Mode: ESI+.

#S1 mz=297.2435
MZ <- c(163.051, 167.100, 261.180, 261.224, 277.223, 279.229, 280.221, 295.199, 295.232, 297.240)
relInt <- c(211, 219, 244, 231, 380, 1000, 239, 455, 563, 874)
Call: Best ion formula, uncertain: C18H33O3+. Some main peaks are unassigned, so the spectrum may be mixed. Eluted at 5.2 min.

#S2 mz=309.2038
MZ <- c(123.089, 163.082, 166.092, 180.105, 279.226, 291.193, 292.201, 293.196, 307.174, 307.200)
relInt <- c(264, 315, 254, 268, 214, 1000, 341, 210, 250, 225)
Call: Best ion formula, uncertain: C18H29O4+. A better scan would help confirm this. Some main peaks are unassigned, so the spectrum may be mixed. Eluted at 5.2 min.

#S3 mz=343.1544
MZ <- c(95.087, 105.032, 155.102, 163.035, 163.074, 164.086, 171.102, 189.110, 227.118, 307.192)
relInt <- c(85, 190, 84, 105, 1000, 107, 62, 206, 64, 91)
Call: [M+H]+ of C20H22O5; best candidate, uncertain: Di(propylene glycol) dibenzoate, CC(COCC(C)OC(=O)c1ccccc1)OC(=O)c1ccccc1. Confidence 0.52. Eluted at 5.3 min.
Candidates for C20H22O5 [M+H]+, with the chance of each: Di(propylene glycol) dibenzoate, CC(COCC(C)OC(=O)c1ccccc1)OC(=O)c1ccccc1 (52%) | 3-(3-benzoyloxypropoxy)propyl benzoate, O=C(OCCCOCCCOC(=O)c1ccccc1)c1ccccc1 (6%) | 2-(2-benzoyloxypropoxy)propyl benzoate, CC(COC(=O)c1ccccc1)OCC(C)OC(=O)c1ccccc1 (5%) | not listed (37%)
Peak formulas, by exact mass: 95.087 C7H11+ | 105.032 C7H5O+ | 163.074 C10H11O2+ | 171.102 C9H15O3+ | 189.110 C9H17O4+

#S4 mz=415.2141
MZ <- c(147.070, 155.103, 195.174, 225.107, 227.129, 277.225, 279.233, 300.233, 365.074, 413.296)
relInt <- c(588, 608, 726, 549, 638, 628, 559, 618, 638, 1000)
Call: Best ion formula, uncertain: C24H31O6+. A better scan would help confirm this. Eluted at 5.3 min.

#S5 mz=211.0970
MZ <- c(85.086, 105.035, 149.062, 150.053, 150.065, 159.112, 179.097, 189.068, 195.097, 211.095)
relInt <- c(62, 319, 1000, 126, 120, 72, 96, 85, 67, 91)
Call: Composition C11H15O4+; not identified further. A better scan would help confirm this. Some main peaks are unassigned, so the spectrum may be mixed. Eluted at 5.3 min.

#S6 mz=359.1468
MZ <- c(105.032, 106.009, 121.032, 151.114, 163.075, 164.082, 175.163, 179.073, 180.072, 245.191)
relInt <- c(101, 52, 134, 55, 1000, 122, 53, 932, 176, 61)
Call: Composition C20H23O6+; not identified further. A better scan would help confirm this. Some main peaks are unassigned, so the spectrum may be mixed. Eluted at 5.3 min.

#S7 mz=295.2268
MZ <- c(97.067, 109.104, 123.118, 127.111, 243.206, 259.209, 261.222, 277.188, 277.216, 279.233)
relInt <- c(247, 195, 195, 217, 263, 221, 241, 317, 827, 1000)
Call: Neutral losses: H2O to 277.216. Small ions: 123.118 C9H15+. Eluted at 5.3 min.

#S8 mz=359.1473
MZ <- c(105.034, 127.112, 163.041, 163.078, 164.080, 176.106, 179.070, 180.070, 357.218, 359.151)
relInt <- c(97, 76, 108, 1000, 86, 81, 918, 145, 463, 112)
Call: Composition C20H23O6+; not identified further. A better scan would help confirm this. Some main peaks are unassigned, so the spectrum may be mixed. Eluted at 5.3 min.

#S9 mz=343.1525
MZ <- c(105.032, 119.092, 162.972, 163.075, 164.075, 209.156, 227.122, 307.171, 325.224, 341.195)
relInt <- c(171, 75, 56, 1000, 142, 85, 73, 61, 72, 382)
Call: [M+H]+ of C20H22O5; best candidate, uncertain: Di(propylene glycol) dibenzoate, CC(COCC(C)OC(=O)c1ccccc1)OC(=O)c1ccccc1. Confidence 0.52. Eluted at 5.3 min.
Candidates for C20H22O5 [M+H]+, with the chance of each: Di(propylene glycol) dibenzoate, CC(COCC(C)OC(=O)c1ccccc1)OC(=O)c1ccccc1 (52%) | 2-(2-benzoyloxypropoxy)propyl benzoate, CC(COC(=O)c1ccccc1)OCC(C)OC(=O)c1ccccc1 (4%) | not listed (44%)
Peak formulas, by exact mass: 105.032 C7H5O+ | 163.075 C10H11O2+

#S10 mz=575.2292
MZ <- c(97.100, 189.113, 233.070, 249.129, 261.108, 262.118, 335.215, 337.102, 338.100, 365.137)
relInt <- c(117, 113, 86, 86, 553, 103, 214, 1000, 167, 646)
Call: Best ion formula, uncertain: C31H36NaO9+. A better scan would help confirm this. Confidence 0.56. Eluted at 5.3 min.
Peak formulas, by exact mass: 97.100 C7H13+ | 189.113 C9H17O4+ | 249.129 C18H17O+ | 261.108 C13H18NaO4+ | 337.102 C18H18NaO5+

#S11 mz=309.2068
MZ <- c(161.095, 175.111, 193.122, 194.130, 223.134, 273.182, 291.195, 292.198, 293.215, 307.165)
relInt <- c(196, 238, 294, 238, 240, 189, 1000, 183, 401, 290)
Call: Not annotated. Eluted at 5.3 min.

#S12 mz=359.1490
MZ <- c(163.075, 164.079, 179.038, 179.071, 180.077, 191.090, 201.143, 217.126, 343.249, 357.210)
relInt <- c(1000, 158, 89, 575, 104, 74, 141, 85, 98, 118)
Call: Likely formula C20H22O6 ([M+H]+, ion C20H23O6+). Confidence 0.81. Eluted at 5.3 min.
Peak formulas, by exact mass: 163.075 C10H11O2+ | 179.071 C10H11O3+ | 191.090 C8H15O5+

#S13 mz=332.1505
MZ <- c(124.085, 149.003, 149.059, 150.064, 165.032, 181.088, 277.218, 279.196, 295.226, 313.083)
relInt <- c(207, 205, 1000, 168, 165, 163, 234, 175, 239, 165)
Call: Best ion formula, uncertain: C18H22NO5+. A better scan would help confirm this. Eluted at 5.4 min.

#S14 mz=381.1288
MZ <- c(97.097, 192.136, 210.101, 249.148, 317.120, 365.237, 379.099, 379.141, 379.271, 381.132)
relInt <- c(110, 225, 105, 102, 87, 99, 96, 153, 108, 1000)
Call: Best ion formula, uncertain: C20H22NaO6+. Another ion of the same compound would help confirm this. Eluted at 5.4 min.

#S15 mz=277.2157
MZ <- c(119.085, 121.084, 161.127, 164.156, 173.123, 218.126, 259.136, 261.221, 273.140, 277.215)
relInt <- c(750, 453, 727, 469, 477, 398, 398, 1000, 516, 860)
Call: Composition C18H29O2+; not identified further. A better scan would help confirm this. Some main peaks are unassigned, so the spectrum may be mixed. Eluted at 5.4 min.

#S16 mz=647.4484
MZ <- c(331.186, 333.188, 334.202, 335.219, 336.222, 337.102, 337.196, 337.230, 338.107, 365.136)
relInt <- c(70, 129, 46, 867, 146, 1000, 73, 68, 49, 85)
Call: Composition C36H64NaO8+; not identified further. Eluted at 5.4 min.

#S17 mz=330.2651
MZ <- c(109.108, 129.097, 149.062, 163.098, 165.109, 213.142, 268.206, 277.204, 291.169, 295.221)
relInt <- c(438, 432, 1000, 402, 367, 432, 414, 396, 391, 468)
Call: Best ion formula, uncertain: C18H36NO4+. A better scan would help confirm this. Some main peaks are unassigned, so the spectrum may be mixed. Eluted at 5.4 min.

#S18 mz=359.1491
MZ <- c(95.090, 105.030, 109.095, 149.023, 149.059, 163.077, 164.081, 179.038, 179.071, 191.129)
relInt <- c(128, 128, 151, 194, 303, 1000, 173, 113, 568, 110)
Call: Best ion formula, uncertain: C20H23O6+. Confidence 0.84. Eluted at 5.4 min.
Candidates for C20H22O6 [M+H]+, with the chance of each: COc1cc(OC)c(C#Cc2c(OC)cc(OC)cc2OC)c(OC)c1 (13%) | COc1cc(CCC(=O)CC(=O)CCc2ccc(O)c(O)c2)ccc1O (5%) | not listed (82%)
Peak formulas, by exact mass: 149.023 C8H5O3+ | 149.059 C9H9O2+ | 163.077 C10H11O2+ | 179.071 C10H11O3+

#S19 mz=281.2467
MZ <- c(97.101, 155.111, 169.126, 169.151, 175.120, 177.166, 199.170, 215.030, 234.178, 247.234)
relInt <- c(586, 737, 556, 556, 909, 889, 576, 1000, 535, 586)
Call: Best ion formula, uncertain: C18H33O2+. Some main peaks are unassigned, so the spectrum may be mixed. Eluted at 5.5 min.

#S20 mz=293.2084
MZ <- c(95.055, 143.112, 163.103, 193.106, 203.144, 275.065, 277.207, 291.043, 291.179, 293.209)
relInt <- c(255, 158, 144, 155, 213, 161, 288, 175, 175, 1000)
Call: Composition C18H29O3+; not identified further. A better scan would help confirm this. Eluted at 5.5 min.

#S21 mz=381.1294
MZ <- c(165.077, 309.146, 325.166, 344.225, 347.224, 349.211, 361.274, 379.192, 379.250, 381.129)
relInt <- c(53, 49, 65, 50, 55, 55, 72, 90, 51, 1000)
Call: Best ion formula, uncertain: C20H22NaO6+. Another ion of the same compound would help confirm this. Eluted at 5.5 min.

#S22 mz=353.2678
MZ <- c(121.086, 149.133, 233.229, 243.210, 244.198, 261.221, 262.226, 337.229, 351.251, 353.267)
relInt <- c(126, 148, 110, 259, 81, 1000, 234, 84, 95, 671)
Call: Best ion formula, uncertain: C21H37O4+. Confidence 0.84. Eluted at 5.6 min.
Peak formulas, by exact mass: 121.086 C5H13O3+ | 149.133 C11H17+ | 233.229 C17H29+ | 243.210 C18H27+ | 261.221 C18H29O+ | 353.267 C21H37O4+ (precursor)

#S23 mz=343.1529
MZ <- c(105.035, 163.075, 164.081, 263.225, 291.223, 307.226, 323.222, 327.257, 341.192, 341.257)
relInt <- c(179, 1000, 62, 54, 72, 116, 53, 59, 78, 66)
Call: [M+H]+ of C20H22O5; best candidate, uncertain: Di(propylene glycol) dibenzoate, CC(COCC(C)OC(=O)c1ccccc1)OC(=O)c1ccccc1. Confidence 0.51. Eluted at 5.6 min.
Candidates for C20H22O5 [M+H]+, with the chance of each: Di(propylene glycol) dibenzoate, CC(COCC(C)OC(=O)c1ccccc1)OC(=O)c1ccccc1 (51%) | 2-(2-benzoyloxypropoxy)propyl benzoate, CC(COC(=O)c1ccccc1)OCC(C)OC(=O)c1ccccc1 (7%) | 3-(3-benzoyloxypropoxy)propyl benzoate, O=C(OCCCOCCCOC(=O)c1ccccc1)c1ccccc1 (5%) | not listed (37%)
Peak formulas, by exact mass: 105.035 C7H5O+ | 163.075 C10H11O2+

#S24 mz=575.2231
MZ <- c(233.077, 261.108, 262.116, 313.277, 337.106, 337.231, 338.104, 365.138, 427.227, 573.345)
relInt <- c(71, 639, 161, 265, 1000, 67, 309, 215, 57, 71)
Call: Best ion formula, uncertain: C31H36NaO9+. Confidence 0.60. Eluted at 5.6 min.
Peak formulas, by exact mass: 233.077 C11H14NaO4+ | 261.108 C13H18NaO4+

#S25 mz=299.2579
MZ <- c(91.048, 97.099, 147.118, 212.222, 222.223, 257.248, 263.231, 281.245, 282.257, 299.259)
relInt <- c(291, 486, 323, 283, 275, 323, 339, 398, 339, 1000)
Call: Best ion formula, uncertain: C18H35O3+. Some main peaks are unassigned, so the spectrum may be mixed. Eluted at 5.6 min.

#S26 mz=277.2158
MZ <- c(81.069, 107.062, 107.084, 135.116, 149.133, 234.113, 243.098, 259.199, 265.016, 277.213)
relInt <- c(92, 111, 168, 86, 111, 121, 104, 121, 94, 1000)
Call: Best ion formula, uncertain: C18H29O2+. Eluted at 5.6 min.

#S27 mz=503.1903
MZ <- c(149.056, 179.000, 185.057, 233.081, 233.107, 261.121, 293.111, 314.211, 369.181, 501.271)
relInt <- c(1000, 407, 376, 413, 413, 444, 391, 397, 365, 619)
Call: Composition C26H31O10+; not identified further. A better scan would help confirm this. Some main peaks are unassigned, so the spectrum may be mixed. Eluted at 5.6 min.

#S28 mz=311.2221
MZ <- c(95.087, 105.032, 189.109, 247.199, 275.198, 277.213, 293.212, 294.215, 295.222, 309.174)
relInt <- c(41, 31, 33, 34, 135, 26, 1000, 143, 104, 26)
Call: Likely formula C18H30O4 ([M+H]+, ion C18H31O4+). Confidence 0.84. Eluted at 5.6 min.
Candidates for C18H30O4 [M+H]+, with the chance of each: Plymuthipyranone B, CCCCCCCCCC1CC(=O)C(=C(O)CCC)C(=O)O1 (6%) | 5-hydroxy-2-(1-hydroxydodecylidene)cyclohexane-1,3-dione, CCCCCCCCCCCC(O)=C1C(=O)CC(O)CC1=O (6%) | not listed (88%)
Peak formulas, by exact mass: 95.087 C7H11+ | 293.212 C18H29O3+

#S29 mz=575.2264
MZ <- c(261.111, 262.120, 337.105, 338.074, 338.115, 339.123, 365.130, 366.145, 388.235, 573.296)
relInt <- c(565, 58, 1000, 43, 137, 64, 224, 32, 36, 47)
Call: Best ion formula, uncertain: C31H36NaO9+. Confidence 0.60. Eluted at 5.7 min.

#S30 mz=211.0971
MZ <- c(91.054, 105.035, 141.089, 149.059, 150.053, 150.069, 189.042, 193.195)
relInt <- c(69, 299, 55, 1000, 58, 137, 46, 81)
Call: Likely 2-(2-Hydroxyethoxy)ethyl benzoate, O=C(OCCOCCO)c1ccccc1 (C11H14O4, [M+H]+). Likely class: Benzene and substituted derivatives. Confidence 0.81. Eluted at 5.7 min.
Candidates for C11H14O4 [M+H]+, with the chance of each: 2-(2-Hydroxyethoxy)ethyl benzoate, O=C(OCCOCCO)c1ccccc1 (81%) | not listed (19%)
Peak formulas, by exact mass: 91.054 C7H7+ | 105.035 C7H5O+ benzoyl | 149.059 C9H9O2+

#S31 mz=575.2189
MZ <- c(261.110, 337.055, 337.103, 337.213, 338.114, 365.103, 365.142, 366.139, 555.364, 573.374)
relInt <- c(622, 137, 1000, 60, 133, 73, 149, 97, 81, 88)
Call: Likely formula C31H36O9 ([M+Na]+, ion C31H36NaO9+). A better scan would help confirm this. Confidence 0.73. Eluted at 5.7 min.
Peak formulas, by exact mass: 337.103 C18H18NaO5+ | 337.213 C21H30NaO2+ | 365.142 C22H21O5+

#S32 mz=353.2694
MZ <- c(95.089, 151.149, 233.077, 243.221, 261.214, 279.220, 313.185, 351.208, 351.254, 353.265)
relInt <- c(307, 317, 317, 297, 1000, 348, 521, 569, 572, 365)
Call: Composition C21H37O4+; not identified further. A better scan would help confirm this. Some main peaks are unassigned, so the spectrum may be mixed. Eluted at 5.7 min.

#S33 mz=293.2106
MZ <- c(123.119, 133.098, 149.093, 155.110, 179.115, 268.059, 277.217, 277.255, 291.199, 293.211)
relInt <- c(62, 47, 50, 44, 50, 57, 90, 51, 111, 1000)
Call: Best ion formula, uncertain: C18H29O3+. A better scan would help confirm this. Eluted at 5.7 min.

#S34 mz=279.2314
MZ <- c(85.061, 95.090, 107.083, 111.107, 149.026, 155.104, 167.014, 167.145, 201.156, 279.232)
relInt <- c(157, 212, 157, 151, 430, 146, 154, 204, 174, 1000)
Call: Best ion formula, uncertain: C18H31O2+. A better scan would help confirm this. Some main peaks are unassigned, so the spectrum may be mixed. Eluted at 5.7 min.

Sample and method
Source: Homo sapiens
MS platform: maXis
Method: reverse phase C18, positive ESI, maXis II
Material: skin swab
Treatment: decomposition of donor body outdoors
Extract: 80% methanol
Clinical group: deceased
Dataset: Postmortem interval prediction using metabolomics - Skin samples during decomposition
